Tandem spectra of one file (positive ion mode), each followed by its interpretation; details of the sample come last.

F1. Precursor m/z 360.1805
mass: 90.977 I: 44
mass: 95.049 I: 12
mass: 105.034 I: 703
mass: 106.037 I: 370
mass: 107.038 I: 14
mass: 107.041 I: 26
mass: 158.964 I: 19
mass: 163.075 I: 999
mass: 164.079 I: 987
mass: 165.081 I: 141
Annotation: Likely Di(propylene glycol) dibenzoate, CC(COCC(C)OC(=O)c1ccccc1)OC(=O)c1ccccc1 or a close isomer (C20H22O5, [M+NH4]+). Class: Benzene and substituted derivatives. RT 328 s.
Fragment ions: 105.034 C7H5O+; 163.075 C10H11O2+
Ranked candidates for C20H22O5 [M+NH4]+: 0.30 Di(propylene glycol) dibenzoate, CC(COCC(C)OC(=O)c1ccccc1)OC(=O)c1ccccc1; 0.14 2-(2-benzoyloxypropoxy)propyl benzoate, CC(COC(=O)c1ccccc1)OCC(C)OC(=O)c1ccccc1; 0.05 2-(1-benzoyloxypropan-2-yloxy)propyl benzoate, CC(COC(=O)c1ccccc1)OC(C)COC(=O)c1ccccc1; 0.04 3-(3-benzoyloxypropoxy)propyl benzoate, O=C(OCCCOCCCOC(=O)c1ccccc1)c1ccccc1; 0.47 other

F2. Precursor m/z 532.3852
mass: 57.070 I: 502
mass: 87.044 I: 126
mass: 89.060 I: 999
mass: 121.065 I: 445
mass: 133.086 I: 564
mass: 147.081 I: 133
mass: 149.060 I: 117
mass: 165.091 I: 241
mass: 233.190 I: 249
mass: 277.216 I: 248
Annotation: [M+NH4]+ of C28H50O8, probably CC(C)(C)CC(C)(C)c1ccc(OCCOCCOCCOCCOCCOCCOCCO)cc1. Class: Benzene and substituted derivatives. RT 329 s.
Fragment ions: 57.070 C4H9+ from *C(C)(C)C; 87.044 C4H7O2+; 121.065 C8H9O+; 147.081 C10H11O+; 149.060 C9H9O2+; 165.091 C10H13O2+; 233.190 C16H25O+ from *CCOc1ccc(C(C)(C)CC(C)(C)C)cc1; 277.216 C18H29O2+ from *CCOCCOc1ccc(C(C)(C)CC(C)(C)C)cc1
Ranked candidates for C28H50O8 [M+NH4]+: 0.77 CC(C)(C)CC(C)(C)c1ccc(OCCOCCOCCOCCOCCOCCOCCO)cc1; 0.23 other

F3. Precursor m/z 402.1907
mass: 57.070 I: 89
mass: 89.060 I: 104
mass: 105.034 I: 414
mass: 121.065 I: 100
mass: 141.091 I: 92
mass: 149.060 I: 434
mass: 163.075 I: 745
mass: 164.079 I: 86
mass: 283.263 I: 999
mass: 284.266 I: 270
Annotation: C22H28NO6+; most likely C22H24O6 as [M+NH4]+. No structure assigned. This scan alone may not settle the call. RT 329 s.
Fragment ions: 57.070 C4H9+; 105.034 C7H5O+; 121.065 C8H9O+; 141.091 C8H13O2+; 149.060 C9H9O2+; 163.075 C10H11O2+

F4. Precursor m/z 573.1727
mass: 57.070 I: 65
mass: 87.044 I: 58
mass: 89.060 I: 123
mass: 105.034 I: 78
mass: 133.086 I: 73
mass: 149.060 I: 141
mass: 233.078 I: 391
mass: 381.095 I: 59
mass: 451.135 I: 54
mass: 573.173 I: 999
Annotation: C30H30NaO10+; most likely C30H30O10 as [M+Na]+. No structure assigned. RT 330 s.
Fragment ions: 57.070 C4H9+; 87.044 C4H7O2+; 89.060 C4H9O2+; 105.034 C7H5O+; 133.086 C6H13O3+; 149.060 C9H9O2+; 233.078 C11H14NaO4+; 381.095 C19H18NaO7+; 451.135 C23H24NaO8+; 573.173 precursor
Ranked candidates for C30H30O10 [M+Na]+: 0.19 O=C(OCCOCCOC(=O)c1ccccc1C(=O)OCCOCCOC(=O)c1ccccc1)c1ccccc1 (in silico); 0.81 other

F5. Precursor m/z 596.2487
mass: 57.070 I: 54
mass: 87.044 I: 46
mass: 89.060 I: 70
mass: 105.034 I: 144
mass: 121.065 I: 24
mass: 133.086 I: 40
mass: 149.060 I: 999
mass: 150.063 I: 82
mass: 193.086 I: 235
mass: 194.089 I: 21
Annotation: Candidate ion formulas, none certain: C32H38NO10+ (87% of fragment height). If C32H38NO10+: fragment formulas: 193.086 C11H13O3+, 149.060 C9H9O2+, 133.086 C6H13O3+, 105.034 C7H5O+, 89.060 C4H9O2+, 87.044 C4H7O2+, 57.070 C4H9+. RT 331 s.

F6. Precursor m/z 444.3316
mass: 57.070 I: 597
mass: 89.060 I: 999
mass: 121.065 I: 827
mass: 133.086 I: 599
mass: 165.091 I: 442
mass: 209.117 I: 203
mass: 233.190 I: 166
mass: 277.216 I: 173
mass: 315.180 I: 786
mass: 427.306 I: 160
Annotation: [M+NH4]+ of C24H42O6, probably CC(C)(C)CC(C)(C)c1ccc(OCCOCCOCCOCCOCCO)cc1. Class: Benzene and substituted derivatives. RT 332 s.
Fragment ions: 57.070 C4H9+ from *C(C)(C)C; 121.065 C8H9O+; 165.091 C10H13O2+; 209.117 C12H17O3+; 233.190 C16H25O+ from *CCOc1ccc(C(C)(C)CC(C)(C)C)cc1; 315.180 C16H27O6+ from *c1ccc(OCCOCCOCCOCCOCCO)cc1; 427.306 C24H43O6+
Ranked candidates for C24H42O6 [M+NH4]+: 0.76 CC(C)(C)CC(C)(C)c1ccc(OCCOCCOCCOCCOCCO)cc1; 0.24 other

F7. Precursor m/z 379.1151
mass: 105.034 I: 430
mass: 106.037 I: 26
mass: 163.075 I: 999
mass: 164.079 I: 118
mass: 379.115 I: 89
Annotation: C20H20NaO6+; most likely C20H20O6 as [M+Na]+. No structure assigned. Class: Benzene and substituted derivatives. RT 332 s.
Fragment ions: 105.034 C7H5O+; 163.075 C10H11O2+; 379.115 precursor
Ranked candidates for C20H20O6 [M+Na]+: 0.06 CC(COC(=O)C(C)OC(=O)c1ccccc1)OC(=O)c1ccccc1 (in silico); 0.04 CC(COC(=O)c1ccccc1)OC(=O)C(C)OC(=O)c1ccccc1 (in silico); 0.90 other

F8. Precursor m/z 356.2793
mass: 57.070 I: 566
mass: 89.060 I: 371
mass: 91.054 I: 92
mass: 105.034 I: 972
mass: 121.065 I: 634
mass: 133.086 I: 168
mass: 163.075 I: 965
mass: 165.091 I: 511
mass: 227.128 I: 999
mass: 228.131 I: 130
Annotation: Tentatively CC(C)(C)CC(C)(C)c1ccc(OCCOCCOCCO)cc1 (C20H34O4, [M+NH4]+). RT 332 s.
Fragment ions: 57.070 C4H9+; 91.054 C7H7+; 105.034 C7H5O+; 121.065 C8H9O+; 163.075 C10H11O2+; 165.091 C10H13O2+; 227.128 C12H19O4+
Ranked candidates for C20H34O4 [M+NH4]+: 0.61 CC(C)(C)CC(C)(C)c1ccc(OCCOCCOCCO)cc1; 0.04 2-[2-[2-(2,6-ditert-butylphenoxy)ethoxy]ethoxy]ethanol, CC(C)(C)c1cccc(C(C)(C)C)c1OCCOCCOCCO; 0.35 other

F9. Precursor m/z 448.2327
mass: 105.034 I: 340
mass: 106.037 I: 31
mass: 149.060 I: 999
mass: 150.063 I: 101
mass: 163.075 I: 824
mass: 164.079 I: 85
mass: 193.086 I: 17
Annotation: C24H34NO7+; most likely C24H30O7 as [M+NH4]+. No structure assigned. Class: Benzene and substituted derivatives. RT 333 s.
Fragment ions: 105.034 C7H5O+; 149.060 C9H9O2+; 163.075 C10H11O2+

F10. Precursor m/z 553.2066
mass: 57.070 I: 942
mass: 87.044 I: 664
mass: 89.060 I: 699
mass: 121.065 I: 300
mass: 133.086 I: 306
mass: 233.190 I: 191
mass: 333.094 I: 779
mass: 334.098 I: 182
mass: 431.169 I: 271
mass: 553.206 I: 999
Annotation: Small ions: 133.086 C6H13O3+, 121.065 C8H9O+, 89.060 C4H9O2+, 87.044 C4H7O2+, 57.070 C4H9+. Commonly read as 133.086 (polyethylene glycol unit), 89.060 (polyethylene glycol unit), though other structures fit. RT 334 s.

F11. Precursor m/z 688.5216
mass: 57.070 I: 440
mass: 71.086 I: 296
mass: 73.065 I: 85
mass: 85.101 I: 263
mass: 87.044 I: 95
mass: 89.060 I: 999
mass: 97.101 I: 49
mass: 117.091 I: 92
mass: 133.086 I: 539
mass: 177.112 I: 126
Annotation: Tentatively CCCCCCCCCCCCOCCOCCOCCOCCOCCOCCOCCOCCOCCOCCOCCO or a related isomer (C34H70O12, [M+NH4]+). Class: Organooxygen compounds. RT 336 s.
Fragment ions: 57.070 C4H9+; 71.086 C5H11+; 73.065 C4H9O+; 85.101 C6H13+; 87.044 C4H7O2+; 89.060 C4H9O2+; 97.101 C7H13+; 117.091 C6H13O2+; 133.086 C6H13O3+; 177.112 C8H17O4+
Ranked candidates for C34H70O12 [M+NH4]+: 0.57 CCCCCCCCCCCCOCCOCCOCCOCCOCCOCCOCCOCCOCCOCCOCCO; 0.43 other

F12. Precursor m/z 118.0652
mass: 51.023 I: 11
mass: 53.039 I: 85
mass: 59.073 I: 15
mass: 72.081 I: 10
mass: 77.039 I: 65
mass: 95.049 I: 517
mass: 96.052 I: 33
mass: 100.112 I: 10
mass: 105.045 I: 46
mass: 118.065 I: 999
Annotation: Tentative composition C8H8N+. RT 337 s.

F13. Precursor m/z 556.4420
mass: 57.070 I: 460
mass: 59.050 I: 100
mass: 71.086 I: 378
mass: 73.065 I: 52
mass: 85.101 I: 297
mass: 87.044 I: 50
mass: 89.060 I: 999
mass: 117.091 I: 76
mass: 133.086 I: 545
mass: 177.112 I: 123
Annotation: Likely Octaethylene glycol monododecyl ether, CCCCCCCCCCCCOCCOCCOCCOCCOCCOCCOCCOCCO or a close isomer (C28H58O9, [M+NH4]+). Class: Organooxygen compounds. RT 338 s.
Fragment ions: 57.070 C4H9+; 59.050 C3H7O+; 71.086 C5H11+; 73.065 C4H9O+; 85.101 C6H13+; 87.044 C4H7O2+; 89.060 C4H9O2+; 117.091 C6H13O2+; 133.086 C6H13O3+; 177.112 C8H17O4+
Ranked candidates for C28H58O9 [M+NH4]+: 0.74 Octaethylene glycol monododecyl ether, CCCCCCCCCCCCOCCOCCOCCOCCOCCOCCOCCOCCO; 0.26 other

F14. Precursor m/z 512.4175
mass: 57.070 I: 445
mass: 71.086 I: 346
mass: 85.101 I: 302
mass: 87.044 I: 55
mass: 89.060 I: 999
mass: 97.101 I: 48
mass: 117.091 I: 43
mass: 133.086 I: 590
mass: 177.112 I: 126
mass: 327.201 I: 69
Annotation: Tentatively Dodecylheptaglycol, CCCCCCCCCCCCOCCOCCOCCOCCOCCOCCOCCO or a related isomer (C26H54O8, [M+NH4]+). Class: Organooxygen compounds. RT 339 s.
Fragment ions: 57.070 C4H9+; 71.086 C5H11+; 85.101 C6H13+; 87.044 C4H7O2+; 89.060 C4H9O2+; 97.101 C7H13+; 117.091 C6H13O2+; 133.086 C6H13O3+; 177.112 C8H17O4+
Ranked candidates for C26H54O8 [M+NH4]+: 0.54 Dodecylheptaglycol, CCCCCCCCCCCCOCCOCCOCCOCCOCCOCCOCCO; 0.46 other

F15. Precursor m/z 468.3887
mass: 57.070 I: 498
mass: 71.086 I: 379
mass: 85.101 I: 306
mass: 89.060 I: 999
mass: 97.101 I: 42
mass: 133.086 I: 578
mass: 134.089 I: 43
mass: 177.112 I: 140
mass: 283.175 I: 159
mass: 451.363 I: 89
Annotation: Tentatively Hexaethylene glycol monododecyl ether, CCCCCCCCCCCCOCCOCCOCCOCCOCCOCCO or a related isomer (C24H50O7, [M+NH4]+). Class: Organooxygen compounds. RT 340 s.
Fragment ions: 57.070 C4H9+; 71.086 C5H11+; 85.101 C6H13+; 97.101 C7H13+; 283.175 C12H27O7+; 451.363 C24H51O7+
Ranked candidates for C24H50O7 [M+NH4]+: 0.57 Hexaethylene glycol monododecyl ether, CCCCCCCCCCCCOCCOCCOCCOCCOCCOCCO; 0.43 other

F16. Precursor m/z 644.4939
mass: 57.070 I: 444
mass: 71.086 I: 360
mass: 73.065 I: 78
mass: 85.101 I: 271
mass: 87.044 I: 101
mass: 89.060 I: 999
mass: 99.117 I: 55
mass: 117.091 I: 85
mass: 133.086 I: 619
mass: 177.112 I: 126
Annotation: Tentatively CCCCCCCCCCCCOCCOCCOCCOCCOCCOCCOCCOCCOCCOCCO or a related isomer (C32H66O11, [M+NH4]+). Class: Organooxygen compounds. RT 340 s.
Fragment ions: 57.070 C4H9+; 71.086 C5H11+; 73.065 C4H9O+; 85.101 C6H13+; 87.044 C4H7O2+; 89.060 C4H9O2+; 99.117 C7H15+; 117.091 C6H13O2+; 133.086 C6H13O3+; 177.112 C8H17O4+
Ranked candidates for C32H66O11 [M+NH4]+: 0.54 CCCCCCCCCCCCOCCOCCOCCOCCOCCOCCOCCOCCOCCOCCO; 0.46 other

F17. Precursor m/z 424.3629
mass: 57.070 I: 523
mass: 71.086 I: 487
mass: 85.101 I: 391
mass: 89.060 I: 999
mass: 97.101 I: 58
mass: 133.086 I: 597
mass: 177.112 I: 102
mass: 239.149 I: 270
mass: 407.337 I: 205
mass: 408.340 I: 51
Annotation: Tentatively Laureth-5, CCCCCCCCCCCCOCCOCCOCCOCCOCCO or a related isomer (C22H46O6, [M+NH4]+). Class: Organooxygen compounds. RT 341 s.
Fragment ions: 57.070 C4H9+; 71.086 C5H11+; 85.101 C6H13+; 97.101 C7H13+; 239.149 C10H23O6+; 407.337 C22H47O6+
Ranked candidates for C22H46O6 [M+NH4]+: 0.69 Laureth-5, CCCCCCCCCCCCOCCOCCOCCOCCOCCO; 0.07 CCCCCC(C)CCCCCOCCOCCOCCOCCOCCO; 0.06 CCCCCCCCC(C)CCOCCOCCOCCOCCOCCO; 0.03 CCCCCCC(C)CCCCOCCOCCOCCOCCOCCO; 0.15 other

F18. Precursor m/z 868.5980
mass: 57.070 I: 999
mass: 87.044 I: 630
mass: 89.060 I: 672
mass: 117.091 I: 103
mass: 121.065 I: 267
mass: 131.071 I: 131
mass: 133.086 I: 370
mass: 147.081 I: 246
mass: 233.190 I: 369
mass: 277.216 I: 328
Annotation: Tentative composition C44H86NO15+. RT 342 s.
Fragment ions: 57.070 C4H9+; 87.044 C4H7O2+; 89.060 C4H9O2+; 117.091 C6H13O2+; 121.065 C8H9O+; 131.071 C6H11O3+; 133.086 C6H13O3+; 147.081 C10H11O+; 233.190 C16H25O+; 277.216 C18H29O2+

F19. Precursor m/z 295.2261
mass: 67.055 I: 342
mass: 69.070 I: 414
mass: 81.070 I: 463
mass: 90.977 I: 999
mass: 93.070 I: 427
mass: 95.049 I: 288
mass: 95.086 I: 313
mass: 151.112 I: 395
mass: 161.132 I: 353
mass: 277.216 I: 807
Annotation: C18H31O3+; most likely C18H30O3 as [M+H]+. No structure assigned. RT 342 s.
Fragment ions: 67.055 C5H7+; 69.070 C5H9+; 81.070 C6H9+; 93.070 C7H9+; 95.049 C6H7O+; 95.086 C7H11+; 151.112 C10H15O+; 161.132 C12H17+; 277.216 C18H29O2+

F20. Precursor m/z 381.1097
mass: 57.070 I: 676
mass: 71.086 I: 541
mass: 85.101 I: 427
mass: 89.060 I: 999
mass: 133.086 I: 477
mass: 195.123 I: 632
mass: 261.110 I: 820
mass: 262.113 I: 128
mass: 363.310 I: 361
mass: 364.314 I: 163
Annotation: Tentatively Di(propylene glycol) dibenzoate, CC(COCC(C)OC(=O)c1ccccc1)OC(=O)c1ccccc1 (C20H22O5, [M+K]+). Another ion of the same compound would help confirm this. RT 343 s.
Fragment ions: 57.070 C4H9+; 71.086 C5H11+; 85.101 C6H13+

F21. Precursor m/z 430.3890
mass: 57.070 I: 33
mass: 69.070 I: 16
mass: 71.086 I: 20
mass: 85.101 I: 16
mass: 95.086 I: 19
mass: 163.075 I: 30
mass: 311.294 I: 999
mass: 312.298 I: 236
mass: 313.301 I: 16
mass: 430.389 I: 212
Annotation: Tentatively bis(2-hydroxyethyl)-methyl-(2-octadecanoyloxyethyl)azanium, CCCCCCCCCCCCCCCCCC(=O)OCC[N+](C)(CCO)CCO or a related isomer (C25H52NO4, [M]+). RT 343 s.
Fragment ions: 311.294 C20H39O2+; 430.389 precursor
Ranked candidates: 0.61 bis(2-hydroxyethyl)-methyl-(2-octadecanoyloxyethyl)azanium, CCCCCCCCCCCCCCCCCC(=O)OCC[N+](C)(CCO)CCO as [M]+; 0.04 2-(2-prop-2-enoxyethoxy)ethyl octadecanoate, C=CCOCCOCCOC(=O)CCCCCCCCCCCCCCCCC as [M+NH4]+; 0.03 2-[2-[2-(methylamino)ethoxy]ethoxy]ethyl octadecanoate, CCCCCCCCCCCCCCCCCC(=O)OCCOCCOCCNC as [M+H]+; 0.32 other

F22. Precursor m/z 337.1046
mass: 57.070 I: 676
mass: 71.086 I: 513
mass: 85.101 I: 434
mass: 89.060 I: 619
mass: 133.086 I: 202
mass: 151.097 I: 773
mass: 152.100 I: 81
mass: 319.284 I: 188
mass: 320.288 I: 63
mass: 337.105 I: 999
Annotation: The ion is C18H18NaO5+. Another ion of the same compound would help confirm this. RT 343 s.
Fragment ions: 57.070 C4H9+; 71.086 C5H11+; 85.101 C6H13+; 337.105 precursor

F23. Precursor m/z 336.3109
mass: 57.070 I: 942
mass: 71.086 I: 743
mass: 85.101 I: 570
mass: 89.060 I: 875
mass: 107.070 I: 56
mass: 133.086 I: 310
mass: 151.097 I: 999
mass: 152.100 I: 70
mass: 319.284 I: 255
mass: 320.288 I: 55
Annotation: Likely Triethylene Glycol Monododecyl Ether, CCCCCCCCCCCCOCCOCCOCCO or a close isomer (C18H38O4, [M+NH4]+). Class: Organooxygen compounds. RT 344 s.
Fragment ions: 57.070 C4H9+; 71.086 C5H11+; 85.101 C6H13+; 107.070 C4H11O3+; 151.097 C6H15O4+; 319.284 C18H39O4+
Ranked candidates for C18H38O4 [M+NH4]+: 0.79 Triethylene Glycol Monododecyl Ether, CCCCCCCCCCCCOCCOCCOCCO; 0.03 2-[2-[2-(10-methylundecoxy)ethoxy]ethoxy]ethanol, CC(C)CCCCCCCCCOCCOCCOCCO; 0.18 other

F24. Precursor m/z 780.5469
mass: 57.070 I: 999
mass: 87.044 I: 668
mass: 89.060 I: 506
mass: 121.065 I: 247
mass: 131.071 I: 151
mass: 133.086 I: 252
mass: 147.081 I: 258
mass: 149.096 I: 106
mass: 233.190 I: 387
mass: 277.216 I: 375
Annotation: C40H78NO13+; most likely C40H74O13 as [M+NH4]+. No structure assigned. RT 344 s.
Fragment ions: 57.070 C4H9+; 87.044 C4H7O2+; 89.060 C4H9O2+; 121.065 C8H9O+; 131.071 C6H11O3+; 133.086 C6H13O3+; 147.081 C10H11O+; 149.096 C10H13O+; 233.190 C16H25O+; 277.216 C18H29O2+
Ranked candidates for C40H74O13 [M+NH4]+: 0.16 CCOCCOCCOCCOCCOCCOCCOCCOCCOCCOCCOCCOCCOc1ccc(C(C)(C)CC(C)(C)C)cc1 (in silico); 0.84 other

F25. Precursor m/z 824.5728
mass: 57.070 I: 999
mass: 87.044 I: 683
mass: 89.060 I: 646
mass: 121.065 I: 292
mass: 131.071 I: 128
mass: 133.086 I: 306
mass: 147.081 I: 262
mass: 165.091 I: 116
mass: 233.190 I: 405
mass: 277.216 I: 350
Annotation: C42H82NO14+; most likely C42H78O14 as [M+NH4]+. No structure assigned. RT 345 s.
Fragment ions: 57.070 C4H9+; 87.044 C4H7O2+; 89.060 C4H9O2+; 121.065 C8H9O+; 131.071 C6H11O3+; 133.086 C6H13O3+; 147.081 C10H11O+; 165.091 C10H13O2+; 233.190 C16H25O+; 277.216 C18H29O2+

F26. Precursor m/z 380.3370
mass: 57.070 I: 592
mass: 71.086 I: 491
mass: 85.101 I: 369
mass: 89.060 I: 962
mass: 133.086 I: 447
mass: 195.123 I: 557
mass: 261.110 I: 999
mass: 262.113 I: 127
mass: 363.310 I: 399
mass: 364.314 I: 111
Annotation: The ion is C20H46NO5+. Class: Organooxygen compounds. RT 345 s.
Fragment ions: 57.070 C4H9+; 71.086 C5H11+; 85.101 C6H13+; 195.123 C8H19O5+; 363.310 C20H43O5+

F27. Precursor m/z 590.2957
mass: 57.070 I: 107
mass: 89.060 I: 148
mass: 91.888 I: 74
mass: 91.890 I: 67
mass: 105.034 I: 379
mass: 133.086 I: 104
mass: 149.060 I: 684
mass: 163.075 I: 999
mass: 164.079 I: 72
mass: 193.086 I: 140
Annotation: Small ions: 133.086 C6H13O3+, 89.060 C4H9O2+, 57.070 C4H9+. RT 346 s.

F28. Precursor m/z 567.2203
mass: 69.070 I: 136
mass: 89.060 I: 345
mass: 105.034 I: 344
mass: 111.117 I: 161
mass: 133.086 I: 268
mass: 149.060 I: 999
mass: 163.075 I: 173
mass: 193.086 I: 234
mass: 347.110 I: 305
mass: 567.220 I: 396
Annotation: C29H36NaO10+; most likely C29H36O10 as [M+Na]+. No structure assigned. Class: Benzene and substituted derivatives. Another ion of the same compound would help confirm this. RT 346 s.
Fragment ions: 69.070 C5H9+; 89.060 C4H9O2+; 105.034 C7H5O+; 111.117 C8H15+; 133.086 C6H13O3+; 149.060 C9H9O2+; 163.075 C10H11O2+; 193.086 C11H13O3+; 347.110 C16H20NaO7+; 567.220 precursor

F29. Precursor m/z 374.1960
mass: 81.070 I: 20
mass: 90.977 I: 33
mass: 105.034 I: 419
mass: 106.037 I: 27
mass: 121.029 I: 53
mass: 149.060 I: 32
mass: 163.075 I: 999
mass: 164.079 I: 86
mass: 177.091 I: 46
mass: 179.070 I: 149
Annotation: C21H28NO5+; most likely C21H24O5 as [M+NH4]+. No structure assigned. Class: Benzene and substituted derivatives. RT 346 s.
Fragment ions: 105.034 C7H5O+; 121.029 C7H5O2+; 163.075 C10H11O2+; 177.091 C11H13O2+; 179.070 C10H11O3+
Ranked candidates for C21H24O5 [M+NH4]+: 0.16 CC(COC(C)C(C)OC(=O)c1ccccc1)OC(=O)c1ccccc1 (in silico); 0.84 other

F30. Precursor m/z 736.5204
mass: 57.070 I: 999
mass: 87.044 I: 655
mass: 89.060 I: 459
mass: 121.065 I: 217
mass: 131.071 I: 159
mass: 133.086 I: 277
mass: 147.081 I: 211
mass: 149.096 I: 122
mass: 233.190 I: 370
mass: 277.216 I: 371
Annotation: Tentative composition C38H74NO12+. RT 347 s.
Fragment ions: 57.070 C4H9+; 87.044 C4H7O2+; 89.060 C4H9O2+; 121.065 C8H9O+; 131.071 C6H11O3+; 133.086 C6H13O3+; 147.081 C10H11O+; 149.096 C10H13O+; 233.190 C16H25O+; 277.216 C18H29O2+
Ranked candidates for C38H70O12 [M+NH4]+: 0.17 CCOCCOCCOCCOCCOCCOCCOCCOCCOCCOCCOCCOc1ccc(C(C)(C)CC(C)(C)C)cc1 (in silico); 0.83 other

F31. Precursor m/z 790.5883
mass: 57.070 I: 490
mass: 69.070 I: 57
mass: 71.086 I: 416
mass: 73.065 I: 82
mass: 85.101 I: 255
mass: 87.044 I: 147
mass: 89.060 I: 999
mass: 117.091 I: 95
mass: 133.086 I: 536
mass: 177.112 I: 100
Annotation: C39H84NO14+; most likely C39H80O14 as [M+NH4]+. No structure assigned. Class: Organooxygen compounds. RT 348 s.
Fragment ions: 57.070 C4H9+; 69.070 C5H9+; 71.086 C5H11+; 73.065 C4H9O+; 85.101 C6H13+; 87.044 C4H7O2+; 89.060 C4H9O2+; 117.091 C6H13O2+; 133.086 C6H13O3+; 177.112 C8H17O4+
Ranked candidates for C39H80O14 [M+NH4]+: 0.26 CCCCCCCCCCCCCOCCOCCOCCOCCOCCOCCOCCOCCOCCOCCOCCOCCOCCO; 0.05 CC(C)CCCCCCCCCCOCCOCCOCCOCCOCCOCCOCCOCCOCCOCCOCCOCCOCCO; 0.69 other

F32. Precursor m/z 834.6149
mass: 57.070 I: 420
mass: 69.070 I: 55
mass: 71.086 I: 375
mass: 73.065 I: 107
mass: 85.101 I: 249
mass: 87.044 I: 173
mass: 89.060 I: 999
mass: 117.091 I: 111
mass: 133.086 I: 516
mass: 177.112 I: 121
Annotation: C41H88NO15+; most likely C41H84O15 as [M+NH4]+. No structure assigned. Class: Organooxygen compounds. RT 349 s.
Fragment ions: 57.070 C4H9+; 69.070 C5H9+; 71.086 C5H11+; 73.065 C4H9O+; 85.101 C6H13+; 87.044 C4H7O2+; 89.060 C4H9O2+; 117.091 C6H13O2+; 133.086 C6H13O3+; 177.112 C8H17O4+
Ranked candidates for C41H84O15 [M+NH4]+: 0.28 CCCCCCCCCCCCCOCCOCCOCCOCCOCCOCCOCCOCCOCCOCCOCCOCCOCCOCCO; 0.06 CC(C)CCCCCCCCCCOCCOCCOCCOCCOCCOCCOCCOCCOCCOCCOCCOCCOCCOCCO; 0.66 other

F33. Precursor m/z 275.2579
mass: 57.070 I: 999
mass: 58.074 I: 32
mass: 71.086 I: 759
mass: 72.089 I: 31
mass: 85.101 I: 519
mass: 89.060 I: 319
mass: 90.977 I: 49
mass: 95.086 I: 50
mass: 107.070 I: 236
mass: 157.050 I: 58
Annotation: Likely 2-(2-dodecoxyethoxy)ethanol, CCCCCCCCCCCCOCCOCCO or a close isomer (C16H34O3, [M+H]+). Class: Organooxygen compounds. RT 349 s.
Fragment ions: 57.070 C4H9+; 71.086 C5H11+; 85.101 C6H13+; 95.086 C7H11+; 107.070 C4H11O3+
Ranked candidates for C16H34O3 [M+H]+: 0.75 2-(2-dodecoxyethoxy)ethanol, CCCCCCCCCCCCOCCOCCO; 0.25 other

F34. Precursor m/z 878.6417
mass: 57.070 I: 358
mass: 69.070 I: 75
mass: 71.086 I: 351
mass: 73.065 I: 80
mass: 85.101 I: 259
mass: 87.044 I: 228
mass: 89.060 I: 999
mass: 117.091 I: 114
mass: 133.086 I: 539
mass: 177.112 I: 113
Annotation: Tentatively CCCCCCCCCCCCCOCCOCCOCCOCCOCCOCCOCCOCCOCCOCCOCCOCCOCCOCCOCCO or a related isomer (C43H88O16, [M+NH4]+). Class: Organooxygen compounds. RT 350 s.
Fragment ions: 57.070 C4H9+; 69.070 C5H9+; 71.086 C5H11+; 73.065 C4H9O+; 85.101 C6H13+; 87.044 C4H7O2+; 89.060 C4H9O2+; 117.091 C6H13O2+; 133.086 C6H13O3+; 177.112 C8H17O4+
Ranked candidates for C43H88O16 [M+NH4]+: 0.28 CCCCCCCCCCCCCOCCOCCOCCOCCOCCOCCOCCOCCOCCOCCOCCOCCOCCOCCOCCO; 0.07 CC(C)CCCCCCCCCCOCCOCCOCCOCCOCCOCCOCCOCCOCCOCCOCCOCCOCCOCCOCCO; 0.65 other

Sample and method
Organism or sample type: Homo sapiens
Instrument: Q Exactive
Preparation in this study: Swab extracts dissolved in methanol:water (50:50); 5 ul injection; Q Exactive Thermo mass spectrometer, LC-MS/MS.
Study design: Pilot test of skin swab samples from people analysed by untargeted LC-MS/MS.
Material: skin swab
Method: Q Exactive, LC-MS/MS
Extract: methanol:water (50:50)
Project: CMI Loreal pilot swab samples test
Tags: skin
Repository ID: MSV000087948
